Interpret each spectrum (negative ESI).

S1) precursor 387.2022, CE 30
strong (>30%): 59.014 [C2H3O2-]
medium (5-30%): 61.922 76.914 143.071 [C7H11O3-] 387.205 [C19H31O8- (precursor)]
Best ion formula, uncertain: C19H31O8-. The spectrum may be mixed. Observed at 8.9 min.

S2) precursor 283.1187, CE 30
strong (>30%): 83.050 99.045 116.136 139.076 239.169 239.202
Ion formula C14H19O6-; adduct and structure open. A better scan would help confirm this. The spectrum may be mixed. Observed at 8.9 min.

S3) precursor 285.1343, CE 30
strong (>30%): 59.014 [C2H3O2-] 70.939 73.029 [C3H5O2-] 87.008 [C3H3O3-] 231.956 285.136 [C14H21O6- (precursor)]
Best ion formula, uncertain: C14H21O6-. The spectrum may be mixed. Observed at 8.9 min.

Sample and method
Source: Caenorhabditis elegans
Mass spectrometer: Thermo Orbitrap ID-X Tribrid
Medium: NGM plates with OP50, 51 mM NaCl
Genotype: wild type
Method: negative mode lipidomics, C18
Material: whole worms (day 1 adults)
Time: day 1 adult
This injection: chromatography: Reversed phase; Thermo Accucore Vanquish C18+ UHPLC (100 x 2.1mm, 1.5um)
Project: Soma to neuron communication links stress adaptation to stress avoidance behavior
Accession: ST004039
